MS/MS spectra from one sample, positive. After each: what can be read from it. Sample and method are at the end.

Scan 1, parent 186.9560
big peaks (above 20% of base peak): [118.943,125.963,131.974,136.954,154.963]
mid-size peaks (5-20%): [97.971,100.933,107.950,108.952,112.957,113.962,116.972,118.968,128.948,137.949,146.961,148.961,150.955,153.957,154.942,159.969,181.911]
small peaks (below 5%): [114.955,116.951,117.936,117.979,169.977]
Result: Reads as inorganic or metal-containing ion. Elutes at 61 s.

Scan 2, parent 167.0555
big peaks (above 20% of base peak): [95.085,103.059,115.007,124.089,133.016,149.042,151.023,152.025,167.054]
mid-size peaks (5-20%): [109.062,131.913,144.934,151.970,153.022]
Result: The ion is C5H11O6+. A better scan would help confirm this. Much of the strong signal is not assigned to this ion. Elutes at 186 s.

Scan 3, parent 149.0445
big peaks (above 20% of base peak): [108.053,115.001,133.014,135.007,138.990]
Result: Ion C5H9O5+, likely [M+H]+ of C5H8O5; structure open. Elutes at 186 s.
Peaks:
- 133.014 C4H5O5+ (CH4 lost)
Ranked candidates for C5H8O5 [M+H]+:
- Ribono-1,4-lactone, O=C1OC(CO)C(O)C1O (0.31)
- not listed (0.69)

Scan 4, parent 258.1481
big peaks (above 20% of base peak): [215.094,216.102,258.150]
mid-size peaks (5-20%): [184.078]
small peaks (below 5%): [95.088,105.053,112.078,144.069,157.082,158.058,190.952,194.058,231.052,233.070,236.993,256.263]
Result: Ion formula probably C16H20NO2+. A better scan would help confirm this. Elutes at 241 s.
Peaks:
- 215.094 C13H13NO2+•
- 216.102 C13H14NO2+ (C3H6 lost)
- 258.150 C16H20NO2+ precursor

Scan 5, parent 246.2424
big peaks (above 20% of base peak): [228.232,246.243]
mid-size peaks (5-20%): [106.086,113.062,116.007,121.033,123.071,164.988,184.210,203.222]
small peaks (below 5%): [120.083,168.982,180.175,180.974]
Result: Ion formula probably C14H32NO2+. Elutes at 256 s.

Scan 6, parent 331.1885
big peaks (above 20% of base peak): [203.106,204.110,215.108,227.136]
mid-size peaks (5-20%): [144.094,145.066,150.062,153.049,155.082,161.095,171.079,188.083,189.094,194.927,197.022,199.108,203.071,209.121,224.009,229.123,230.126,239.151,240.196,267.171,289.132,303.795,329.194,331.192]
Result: Ion formula probably C18H28NaO4+. A better scan would help confirm this. Elutes at 273 s.

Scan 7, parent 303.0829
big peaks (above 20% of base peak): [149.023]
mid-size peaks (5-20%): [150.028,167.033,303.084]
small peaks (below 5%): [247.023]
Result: Ion formula probably C14H16NaO6+. A better scan would help confirm this. Elutes at 281 s.
Peaks:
- 149.023 C8H5O3+
- 167.033 C8H7O4+
- 303.084 C14H16NaO6+ precursor

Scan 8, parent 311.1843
big peaks (above 20% of base peak): [153.055,209.118,237.107]
mid-size peaks (5-20%): [105.067,111.041,125.059,141.111,148.943,163.053,181.121,191.104,210.121,219.109,238.116,254.089,309.186,311.184]
small peaks (below 5%): [163.076,195.101,208.042,221.066,254.140,265.090,268.316,291.124]
Result: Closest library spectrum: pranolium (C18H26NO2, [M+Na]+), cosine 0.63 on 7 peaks; too weak to name it. Elutes at 304 s.

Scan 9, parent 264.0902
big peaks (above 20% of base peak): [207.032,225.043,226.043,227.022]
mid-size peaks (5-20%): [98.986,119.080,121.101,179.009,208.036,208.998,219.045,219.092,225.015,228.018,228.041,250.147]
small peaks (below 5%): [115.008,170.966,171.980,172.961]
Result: Reads as siloxane background ion. Elutes at 306 s.

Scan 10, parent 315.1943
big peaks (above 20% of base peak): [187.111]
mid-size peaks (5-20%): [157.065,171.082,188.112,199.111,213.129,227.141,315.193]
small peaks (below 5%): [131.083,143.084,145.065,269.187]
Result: Ion formula probably C20H27O3+. A better scan would help confirm this. Elutes at 350 s.
Peaks:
- 145.065 C10H9O+
- 157.065 C11H9O+
- 187.111 C13H15O+
- 315.193 C20H27O3+ precursor

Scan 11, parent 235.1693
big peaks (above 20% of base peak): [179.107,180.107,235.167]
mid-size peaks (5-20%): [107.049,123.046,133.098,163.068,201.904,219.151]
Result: Neutral losses: C4H8 to 179.107. Tentative formulas, best first: C15H23O2+ (40% of fragment height). Elutes at 363 s.

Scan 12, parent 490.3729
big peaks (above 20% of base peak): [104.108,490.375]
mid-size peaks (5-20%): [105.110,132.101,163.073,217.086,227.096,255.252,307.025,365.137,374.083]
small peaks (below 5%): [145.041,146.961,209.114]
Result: Ion formula probably C26H52NO7+. A better scan would help confirm this. Elutes at 375 s.

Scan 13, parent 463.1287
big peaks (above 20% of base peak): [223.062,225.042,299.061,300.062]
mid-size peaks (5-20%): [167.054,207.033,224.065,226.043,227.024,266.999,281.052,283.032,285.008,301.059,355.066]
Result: Unassigned. Elutes at 427 s.

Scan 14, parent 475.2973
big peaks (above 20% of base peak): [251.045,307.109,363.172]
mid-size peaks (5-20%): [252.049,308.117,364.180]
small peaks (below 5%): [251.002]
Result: The ion is C28H44O4P+. Likely class: Organic phosphoric acids and derivatives. A better scan would help confirm this. Elutes at 430 s.
Peaks:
- 307.109 C16H20O4P+
- 308.117 C16H21O4P+•
- 363.172 C20H28O4P+

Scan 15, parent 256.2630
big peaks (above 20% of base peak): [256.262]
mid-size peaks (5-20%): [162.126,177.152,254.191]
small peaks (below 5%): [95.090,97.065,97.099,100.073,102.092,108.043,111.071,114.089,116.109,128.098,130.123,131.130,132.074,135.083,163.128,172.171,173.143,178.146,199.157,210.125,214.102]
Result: Unknown. Elutes at 431 s.

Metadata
Species named by the depositors: Coral
Acquired on: Q Exactive
Study design: Non-targeted metabolomics of coral fractions separated into mitochondria and algal symbiont organelle preparations. Samples include whole coral, mitochondrial and symbiont fractions, some at several time points (T1, T2, T4, T16).
Dataset: Coral Organelles
Repository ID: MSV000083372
